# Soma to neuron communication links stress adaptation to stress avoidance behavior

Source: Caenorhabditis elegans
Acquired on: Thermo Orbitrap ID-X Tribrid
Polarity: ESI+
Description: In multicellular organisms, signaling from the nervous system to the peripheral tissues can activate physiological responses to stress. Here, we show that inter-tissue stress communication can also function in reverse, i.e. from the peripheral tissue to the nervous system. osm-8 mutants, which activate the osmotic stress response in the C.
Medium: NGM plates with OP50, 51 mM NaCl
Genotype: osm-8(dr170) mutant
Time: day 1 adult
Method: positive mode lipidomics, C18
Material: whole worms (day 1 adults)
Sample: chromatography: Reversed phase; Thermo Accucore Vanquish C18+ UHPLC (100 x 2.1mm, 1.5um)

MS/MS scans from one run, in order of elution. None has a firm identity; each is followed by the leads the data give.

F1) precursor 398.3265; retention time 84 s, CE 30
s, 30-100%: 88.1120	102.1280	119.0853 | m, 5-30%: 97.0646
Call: Best ion formula, uncertain: C23H44NO4+. The spectrum may be mixed.
Fragment ions: 119.0853 C9H11+; 102.1280 C6H16N+; 97.0646 C6H9O+; 88.1120 C5H14N+

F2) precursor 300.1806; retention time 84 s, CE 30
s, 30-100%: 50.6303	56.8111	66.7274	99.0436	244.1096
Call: Best ion formula, uncertain: C15H26NO5+. Another ion of the same compound would help confirm this. Much of the strong signal is not assigned to this ion. The spectrum may be mixed.

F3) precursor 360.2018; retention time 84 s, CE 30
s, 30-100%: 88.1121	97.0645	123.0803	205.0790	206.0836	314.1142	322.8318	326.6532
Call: Best ion formula, uncertain: C17H30NO7+. A better scan would help confirm this. The spectrum may be mixed.

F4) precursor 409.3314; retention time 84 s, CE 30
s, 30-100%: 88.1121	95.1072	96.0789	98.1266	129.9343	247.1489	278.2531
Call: Best ion formula, uncertain: C25H45O4+. A better scan would help confirm this. Much of the strong signal is not assigned to this ion. The spectrum may be mixed.

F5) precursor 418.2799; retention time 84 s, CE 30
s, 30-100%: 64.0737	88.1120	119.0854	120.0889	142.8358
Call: Best ion formula, uncertain: C21H40NO7+. A better scan would help confirm this. The spectrum may be mixed.
Fragment ions: 119.0854 C9H11+; 88.1120 C5H14N+

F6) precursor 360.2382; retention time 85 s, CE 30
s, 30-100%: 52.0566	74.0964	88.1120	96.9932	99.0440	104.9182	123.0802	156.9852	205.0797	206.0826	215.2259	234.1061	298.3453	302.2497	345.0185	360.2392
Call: Best ion formula, uncertain: C18H34NO6+. A better scan would help confirm this. The spectrum may be mixed.

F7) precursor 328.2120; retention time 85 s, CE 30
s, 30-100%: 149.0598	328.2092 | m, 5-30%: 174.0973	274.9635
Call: Best ion formula, uncertain: C17H30NO5+. A better scan would help confirm this. The spectrum may be mixed.
Fragment ions: 328.2092 precursor; 149.0598 C9H9O2+

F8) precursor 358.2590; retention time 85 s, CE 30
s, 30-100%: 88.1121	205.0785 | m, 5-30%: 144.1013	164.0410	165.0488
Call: Ion formula C19H36NO5+; adduct and structure open. A better scan would help confirm this. Much of the strong signal is not assigned to this ion. The spectrum may be mixed.

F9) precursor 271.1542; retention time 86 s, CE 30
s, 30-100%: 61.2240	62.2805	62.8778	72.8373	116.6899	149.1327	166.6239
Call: Best ion formula, uncertain: C14H23O5+. A better scan would help confirm this. Much of the strong signal is not assigned to this ion. The spectrum may be mixed.

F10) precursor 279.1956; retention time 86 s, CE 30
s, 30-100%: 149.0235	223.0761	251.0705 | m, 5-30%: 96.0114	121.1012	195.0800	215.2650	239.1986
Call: Ion formula C17H27O3+; adduct and structure open. A better scan would help confirm this. The spectrum may be mixed.

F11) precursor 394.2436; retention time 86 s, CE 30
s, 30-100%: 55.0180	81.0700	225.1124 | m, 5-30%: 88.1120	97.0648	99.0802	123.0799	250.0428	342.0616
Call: Best ion formula, uncertain: C18H36NO8+. Another ion of the same compound would help confirm this. The spectrum may be mixed.
Fragment ions: 123.0799 C8H11O+; 99.0802 C6H11O+; 97.0648 C6H9O+; 88.1120 C5H14N+; 81.0700 C6H9+; 55.0180 C3H3O+

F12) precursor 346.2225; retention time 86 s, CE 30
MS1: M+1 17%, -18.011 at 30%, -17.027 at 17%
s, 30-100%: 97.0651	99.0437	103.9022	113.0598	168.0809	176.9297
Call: Best ion formula, uncertain: C17H32NO6+.
Fragment ions: 168.0809 C12H10N+; 113.0598 C6H9O2+; 99.0437 C5H7O2+; 97.0651 C6H9O+

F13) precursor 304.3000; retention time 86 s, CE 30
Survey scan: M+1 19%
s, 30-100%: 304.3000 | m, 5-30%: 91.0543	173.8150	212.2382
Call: Best ion formula, uncertain: C21H38N+.

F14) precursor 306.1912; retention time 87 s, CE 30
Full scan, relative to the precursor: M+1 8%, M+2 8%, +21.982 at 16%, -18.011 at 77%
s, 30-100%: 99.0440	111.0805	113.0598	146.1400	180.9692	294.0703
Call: Best ion formula, uncertain: C14H28NO6+. A better scan would help confirm this.
Fragment ions: 113.0598 C6H9O2+; 111.0805 C7H11O+; 99.0440 C5H7O2+

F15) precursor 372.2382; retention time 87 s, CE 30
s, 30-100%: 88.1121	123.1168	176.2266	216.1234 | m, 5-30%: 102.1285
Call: Best ion formula, uncertain: C19H34NO6+. A better scan would help confirm this. The spectrum may be mixed.
Fragment ions: 216.1234 C10H18NO4+; 123.1168 C9H15+; 102.1285 C6H16N+; 88.1121 C5H14N+

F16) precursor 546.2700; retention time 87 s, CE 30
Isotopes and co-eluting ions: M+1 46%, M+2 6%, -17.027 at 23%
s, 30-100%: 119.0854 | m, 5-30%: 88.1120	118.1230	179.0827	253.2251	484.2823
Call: Low-mass fragments fit 119.0854 C9H11+, 88.1120 C5H14N+.

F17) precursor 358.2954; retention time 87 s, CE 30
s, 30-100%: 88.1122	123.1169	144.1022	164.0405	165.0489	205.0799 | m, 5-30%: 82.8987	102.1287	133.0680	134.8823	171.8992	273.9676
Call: Ion formula C20H40NO4+; adduct and structure open. A better scan would help confirm this. Much of the strong signal is not assigned to this ion. The spectrum may be mixed.

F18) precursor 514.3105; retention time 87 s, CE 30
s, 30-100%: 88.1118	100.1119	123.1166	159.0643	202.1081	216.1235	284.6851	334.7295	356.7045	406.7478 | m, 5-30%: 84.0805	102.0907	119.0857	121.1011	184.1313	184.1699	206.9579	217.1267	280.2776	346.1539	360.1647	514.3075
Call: Low-mass fragments fit 123.1166 C9H15+, 121.1011 C9H13+, 119.0857 C9H11+, 100.1119 C6H14N+, 88.1118 C5H14N+, 84.0805 C5H10N+. The spectrum may be mixed.

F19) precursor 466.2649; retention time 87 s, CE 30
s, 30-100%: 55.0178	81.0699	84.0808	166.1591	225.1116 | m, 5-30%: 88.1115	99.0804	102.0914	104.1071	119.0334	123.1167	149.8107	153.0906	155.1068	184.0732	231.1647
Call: Tentative formulas, best first: C21H40NO10+, score 0.90. Under C21H40NO10+: fragment formulas: 225.1116 C12H17O4+, 166.1591 C11H20N+, 155.1068 C9H15O2+, 153.0906 C9H13O2+, 123.1167 C9H15+, 119.0334 C4H7O4+, 99.0804 C6H11O+, 81.0699 C6H9+, 55.0178 C3H3O+. The spectrum may be mixed.

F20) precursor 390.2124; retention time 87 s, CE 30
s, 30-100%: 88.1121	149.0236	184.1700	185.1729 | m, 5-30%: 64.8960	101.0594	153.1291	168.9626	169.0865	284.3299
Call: Best ion formula, uncertain: C18H32NO8+. A better scan would help confirm this. The spectrum may be mixed.
Fragment ions: 184.1700 C11H22NO+; 169.0865 C9H13O3+; 149.0236 C8H5O3+; 101.0594 C5H9O2+

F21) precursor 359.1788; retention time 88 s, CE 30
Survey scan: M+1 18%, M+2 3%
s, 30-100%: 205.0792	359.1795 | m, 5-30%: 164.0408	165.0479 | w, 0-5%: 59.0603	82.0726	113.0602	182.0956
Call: Low-mass fragments fit 59.0603 C2H7N2+. Tentative formulas, best first: C20H27N2O2S+, score 0.36.

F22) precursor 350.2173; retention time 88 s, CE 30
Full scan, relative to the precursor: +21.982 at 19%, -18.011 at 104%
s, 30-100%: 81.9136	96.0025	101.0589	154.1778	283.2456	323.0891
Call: Best ion formula, uncertain: C16H32NO7+. A better scan would help confirm this. Much of the strong signal is not assigned to this ion.
